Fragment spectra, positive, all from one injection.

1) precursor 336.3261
79.0548 : 82 = C6H7+, 81.0706 : 533 = C6H9+, 83.0858 : 366 = C6H11+, 93.0706 : 272 = C7H9+, 95.0858 : 999 = C7H11+
97.0656 : 109 = C6H9O+, 97.1014 : 587 = C7H13+, 100.0761 : 82 = C5H10NO+, 105.0707 : 95 = C8H9+, 107.0864 : 277 = C8H11+
109.1014 : 700 = C8H13+, 111.0808 : 59 = C7H11O+, 111.1175 : 192 = C8H15+, 114.0921 : 109 = C6H12NO+, 119.0863 : 95 = C9H11+
121.1022 : 286 = C9H13+, 123.1177 : 302 = C9H15+, 133.1017 : 135 = C10H13+, 135.1177 : 116 = C10H15+, 137.1333 : 77 = C10H17+
147.1177 : 121 = C11H15+, 161.1336 : 69 = C12H17+
Assignment: Tentatively the lipid FA 22:2 amide (C22H41NO, [M+H]+). Confidence 0.74. Eluted at 9.6 min.

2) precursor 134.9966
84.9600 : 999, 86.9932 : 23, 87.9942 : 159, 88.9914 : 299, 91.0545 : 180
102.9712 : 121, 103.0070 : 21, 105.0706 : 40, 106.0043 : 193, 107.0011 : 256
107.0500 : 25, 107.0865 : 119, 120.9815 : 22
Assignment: Probably not a sample metabolite as such: calcium adduct ion, CaC2H7O4+. Confidence 0.92. Eluted at 9.6 min.

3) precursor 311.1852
111.0451 : 100 = C6H7O2+, 125.0604 : 25, 153.0548 : 165 = C8H9O3+, 181.0504 : 21, 181.1236 : 41 = C11H17O2+
191.1080 : 78 = C12H15O2+, 209.1173 : 999 = C12H17O3+, 210.1223 : 26, 237.1132 : 62 = C13H17O4+ (C4H10O lost), 246.9703 : 251
247.9736 : 31, 250.8949 : 20, 264.9804 : 183, 282.9925 : 23
Assignment: Likely formula C17H26O5 ([M+H]+, ion C17H27O5+). Confidence 0.87. Eluted at 9.6 min.

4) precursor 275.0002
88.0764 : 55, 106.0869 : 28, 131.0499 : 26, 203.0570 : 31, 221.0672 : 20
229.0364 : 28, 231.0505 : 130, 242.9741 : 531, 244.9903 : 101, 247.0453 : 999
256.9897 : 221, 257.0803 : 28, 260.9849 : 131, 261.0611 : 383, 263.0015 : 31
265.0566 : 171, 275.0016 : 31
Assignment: Precursor loses H2O to 256.9897, CH2O to 244.9903, CH4O to 242.9741. No confident formula. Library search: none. Eluted at 9.6 min.

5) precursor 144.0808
50.0678 : 39, 84.9604 : 284, 115.0552 : 168 = C9H7+ (CH3N lost), 116.9730 : 165, 117.0708 : 225 = C9H9+ (HCN lost)
127.0551 : 201 = C10H7+ (NH3 lost), 128.0628 : 67 = C10H8+•, 133.9867 : 40, 144.0809 : 999 = C10H10N+ precursor
Assignment: Composition C10H10N+; not identified further. Confidence 1.00. Eluted at 9.7 min.

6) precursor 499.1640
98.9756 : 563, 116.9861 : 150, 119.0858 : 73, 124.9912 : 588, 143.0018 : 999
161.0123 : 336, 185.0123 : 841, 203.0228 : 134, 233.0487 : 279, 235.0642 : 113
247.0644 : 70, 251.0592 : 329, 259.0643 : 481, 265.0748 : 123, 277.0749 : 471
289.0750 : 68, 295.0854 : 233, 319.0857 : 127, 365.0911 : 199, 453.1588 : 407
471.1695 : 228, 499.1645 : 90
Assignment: Precursor loses CO to 471.1695, CH2O2 to 453.1588. Low-mass fragments fit 119.0858 C9H11+. No confident formula. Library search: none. Eluted at 9.7 min.

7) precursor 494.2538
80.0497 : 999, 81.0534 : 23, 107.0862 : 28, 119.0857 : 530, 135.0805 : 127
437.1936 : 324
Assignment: Low-mass fragments fit 135.0805 C9H11O+, 119.0857 C9H11+, 80.0497 C5H6N+. No confident formula. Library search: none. Eluted at 9.8 min.

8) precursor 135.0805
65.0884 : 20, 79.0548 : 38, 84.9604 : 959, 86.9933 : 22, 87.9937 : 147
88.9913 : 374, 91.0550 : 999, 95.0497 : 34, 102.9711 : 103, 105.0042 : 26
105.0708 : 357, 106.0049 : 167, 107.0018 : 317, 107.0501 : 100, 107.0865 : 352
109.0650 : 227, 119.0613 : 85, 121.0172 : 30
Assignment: Composition C9H11O+; not identified further. Much of the strong signal is not assigned to this ion. Eluted at 9.8 min.

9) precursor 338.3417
81.0706 : 55 = C6H9+, 83.0858 : 88 = C6H11+, 88.0765 : 82 = C4H10NO+, 93.0707 : 40, 95.0863 : 88 = C7H11+
97.0654 : 35, 97.1014 : 88 = C7H13+, 100.0766 : 50 = C5H10NO+, 102.0922 : 59 = C5H12NO+, 107.0864 : 44 = C8H11+
109.1017 : 30, 111.0812 : 24, 111.1178 : 22, 114.0920 : 23, 121.1021 : 43 = C9H13+
123.1178 : 44 = C9H15+, 135.1181 : 52 = C10H15+, 149.1333 : 40, 256.2636 : 999 = C16H34NO+ (C6H10 lost), 257.2689 : 43
338.3422 : 105 = C22H44NO+ precursor
Assignment: Composition C22H44NO+; not identified further. Confidence 1.00. Eluted at 9.8 min.
Structure candidates for C22H43NO [M+H]+, most likely first: N-cyclohexylhexadecanamide, CCCCCCCCCCCCCCCC(=O)NC1CCCCC1, p=11% | not listed, p=89%

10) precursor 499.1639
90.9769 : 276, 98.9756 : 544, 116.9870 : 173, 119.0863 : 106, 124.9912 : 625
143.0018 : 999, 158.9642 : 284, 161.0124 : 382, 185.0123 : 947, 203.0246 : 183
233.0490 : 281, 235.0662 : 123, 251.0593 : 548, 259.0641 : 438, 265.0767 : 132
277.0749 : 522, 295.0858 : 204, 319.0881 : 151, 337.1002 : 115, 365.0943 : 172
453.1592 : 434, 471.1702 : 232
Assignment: Precursor loses CO to 471.1702, CH2O2 to 453.1592. Low-mass fragments fit 119.0863 C9H11+. No confident formula. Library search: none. Eluted at 9.8 min.

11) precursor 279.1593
80.9484 : 30, 84.9605 : 74, 105.0344 : 70 = C7H5O+, 149.0235 : 999 = C8H5O3+, 150.0273 : 26
158.9291 : 75, 176.9390 : 48, 186.9242 : 25, 201.0479 : 91, 204.9340 : 25
219.0571 : 396, 232.9295 : 26
Assignment: Likely formula C16H22O4 ([M+H]+, ion C16H23O4+). Likely class: Benzene and substituted derivatives. Confidence 0.98. Eluted at 9.9 min.
Structure candidates for C16H22O4 [M+H]+, most likely first: Dibutyl phthalate, CCCCOC(=O)c1ccccc1C(=O)OCCCC, p=30% | Diisobutyl phthalate, CC(C)COC(=O)c1ccccc1C(=O)OCC(C)C, p=8% | not listed, p=62%

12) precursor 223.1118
84.9604 : 39, 91.0550 : 200 = C7H7+, 95.0497 : 63 = C6H7O+, 105.0337 : 736 = C7H5O+, 107.0864 : 64 = C8H11+
115.0549 : 77 = C9H7+, 117.0702 : 525 = C9H9+, 121.0657 : 50 = C8H9O+, 130.8690 : 34, 145.0649 : 999 = C10H9O+ (C6H6 lost)
149.0242 : 50, 155.0616 : 184, 159.8232 : 41, 169.0212 : 34, 190.0787 : 43
194.8760 : 36, 203.0866 : 57, 204.0942 : 48, 205.1025 : 145 = C16H13+ (H2O lost)
Assignment: Likely formula C16H14O ([M+H]+, ion C16H15O+). Confidence 0.88. Eluted at 9.9 min.
Structure candidates for C16H14O [M+H]+, most likely first: Dypnone, CC(=CC(=O)c1ccccc1)c1ccccc1, p=27% | 2-methyl-1,3-diphenylprop-2-en-1-one, CC(=Cc1ccccc1)C(=O)c1ccccc1, p=4% | not listed, p=69%

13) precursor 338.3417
81.0702 : 69 = C6H9+, 83.0858 : 96 = C6H11+, 88.0765 : 92 = C4H10NO+, 93.0707 : 48 = C7H9+, 95.0858 : 120 = C7H11+
97.0657 : 42 = C6H9O+, 97.1014 : 126 = C7H13+, 100.0765 : 45 = C5H10NO+, 102.0923 : 49 = C5H12NO+, 107.0858 : 60 = C8H11+
109.1021 : 48 = C8H13+, 111.0813 : 53 = C7H11O+, 111.1177 : 53 = C8H15+, 114.0922 : 35, 121.1022 : 54 = C9H13+
123.1175 : 22, 135.1172 : 65 = C10H15+, 149.1333 : 35, 256.2637 : 999 = C16H34NO+ (C6H10 lost), 257.2674 : 60
338.3411 : 80 = C22H44NO+ precursor
Assignment: Tentatively the lipid FA 22:1 amide (C22H43NO, [M+H]+). A better scan would help confirm this. Confidence 0.55. Eluted at 10.0 min.

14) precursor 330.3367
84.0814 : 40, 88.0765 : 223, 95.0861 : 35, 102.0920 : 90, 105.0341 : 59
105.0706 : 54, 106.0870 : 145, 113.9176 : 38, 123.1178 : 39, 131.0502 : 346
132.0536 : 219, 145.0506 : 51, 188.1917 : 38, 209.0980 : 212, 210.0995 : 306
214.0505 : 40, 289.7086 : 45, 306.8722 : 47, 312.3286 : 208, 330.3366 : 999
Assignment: Composition C20H44NO2+; not identified further. Eluted at 10.0 min.

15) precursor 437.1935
90.9767 : 5, 149.0235 : 30 = C8H5O3+, 259.0941 : 13 = C13H16NaO4+, 303.1206 : 143 = C15H20NaO5+, 304.1239 : 10
437.1939 : 999 = C24H30NaO6+ precursor
Assignment: Likely Dimethyldibenzylidene sorbitol, Cc1ccc(C2OC3COC(c4ccc(C)c(C)c4)OC3C(C(O)CO)O2)cc1C or a close isomer (C24H30O6, [M+Na]+). Confidence 0.82. Eluted at 10.0 min.
Structure candidates for C24H30O6 [M+Na]+, most likely first: Dimethyldibenzylidene sorbitol, Cc1ccc(C2OC3COC(c4ccc(C)c(C)c4)OC3C(C(O)CO)O2)cc1C, p=42% | CCc1ccc(C2OC3COC(c4ccc(CC)cc4)OC3C(C(O)CO)O2)cc1, p=16% | Cc1ccc(C2OC3COC(c4ccc(C)cc4C)OC3C(C(O)CO)O2)c(C)c1, p=3% | Cc1cc(C)cc(C2OC3COC(c4cc(C)cc(C)c4)OC3C(C(O)CO)O2)c1, p=3% | not listed, p=36%

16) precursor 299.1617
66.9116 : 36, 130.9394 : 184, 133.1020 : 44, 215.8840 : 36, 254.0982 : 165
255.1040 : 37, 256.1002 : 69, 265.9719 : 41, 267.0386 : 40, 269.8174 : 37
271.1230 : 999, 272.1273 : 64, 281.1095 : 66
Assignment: Composition C17H24NaO3+; not identified further. This ion alone may not settle the call. Much of the strong signal is not assigned to this ion. Eluted at 10.1 min.

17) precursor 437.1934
90.9775 : 6, 149.0235 : 27 = C8H5O3+, 303.1206 : 113 = C15H20NaO5+, 304.1256 : 6, 437.1938 : 999 = C24H30NaO6+ precursor
Assignment: Likely Dimethyldibenzylidene sorbitol, Cc1ccc(C2OC3COC(c4ccc(C)c(C)c4)OC3C(C(O)CO)O2)cc1C or a close isomer (C24H30O6, [M+Na]+). Confidence 0.82. Eluted at 10.1 min.
Structure candidates for C24H30O6 [M+Na]+, most likely first: Dimethyldibenzylidene sorbitol, Cc1ccc(C2OC3COC(c4ccc(C)c(C)c4)OC3C(C(O)CO)O2)cc1C, p=42% | CCc1ccc(C2OC3COC(c4ccc(CC)cc4)OC3C(C(O)CO)O2)cc1, p=16% | Cc1ccc(C2OC3COC(c4ccc(C)cc4C)OC3C(C(O)CO)O2)c(C)c1, p=4% | Cc1cc(C)cc(C2OC3COC(c4cc(C)cc(C)c4)OC3C(C(O)CO)O2)c1, p=3% | not listed, p=35%

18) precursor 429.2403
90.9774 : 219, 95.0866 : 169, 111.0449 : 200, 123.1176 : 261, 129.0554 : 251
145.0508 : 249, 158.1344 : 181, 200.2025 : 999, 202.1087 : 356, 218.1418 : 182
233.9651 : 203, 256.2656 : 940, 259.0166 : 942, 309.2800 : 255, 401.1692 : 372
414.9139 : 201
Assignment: Low-mass fragments fit 145.0508 C7H5N4+, 129.0554 C6H9O3+, 123.1176 C9H15+. No confident formula. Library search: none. Eluted at 10.1 min.

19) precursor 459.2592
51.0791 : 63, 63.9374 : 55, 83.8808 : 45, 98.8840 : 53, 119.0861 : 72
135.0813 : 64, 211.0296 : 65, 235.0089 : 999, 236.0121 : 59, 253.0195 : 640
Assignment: Low-mass fragments fit 135.0813 C9H11O+, 119.0861 C9H11+. No confident formula. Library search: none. Eluted at 10.1 min.

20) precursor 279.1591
84.9605 : 27, 105.0341 : 50 = C7H5O+, 149.0235 : 999 = C8H5O3+, 201.0466 : 106, 219.0572 : 421
220.0617 : 24, 236.1747 : 22
Assignment: [M+H]+ of C16H22O4; a weak lead is Dibutyl phthalate, CCCCOC(=O)c1ccccc1C(=O)OCCCC or something close to it. Likely class: Benzene and substituted derivatives. A better scan would help confirm this. Confidence 0.58. Eluted at 10.1 min.
Structure candidates for C16H22O4 [M+H]+, most likely first: Dibutyl phthalate, CCCCOC(=O)c1ccccc1C(=O)OCCCC, p=58% | Diisobutyl phthalate, CC(C)COC(=O)c1ccccc1C(=O)OCC(C)C, p=7% | not listed, p=35%

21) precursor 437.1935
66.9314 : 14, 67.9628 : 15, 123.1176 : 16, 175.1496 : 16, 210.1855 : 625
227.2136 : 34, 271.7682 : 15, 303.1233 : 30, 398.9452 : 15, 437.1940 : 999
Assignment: Composition C24H30NaO6+; not identified further. A better scan would help confirm this. Eluted at 10.1 min.

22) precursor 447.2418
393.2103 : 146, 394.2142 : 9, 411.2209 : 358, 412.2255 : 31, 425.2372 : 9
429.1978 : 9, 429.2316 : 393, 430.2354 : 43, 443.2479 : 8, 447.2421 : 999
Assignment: Precursor loses H2O to 429.2316, 2 H2O to 411.2209, 3 H2O to 393.2103. No confident formula. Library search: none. Eluted at 10.2 min.

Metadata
MS platform: Thermo Fusion
Run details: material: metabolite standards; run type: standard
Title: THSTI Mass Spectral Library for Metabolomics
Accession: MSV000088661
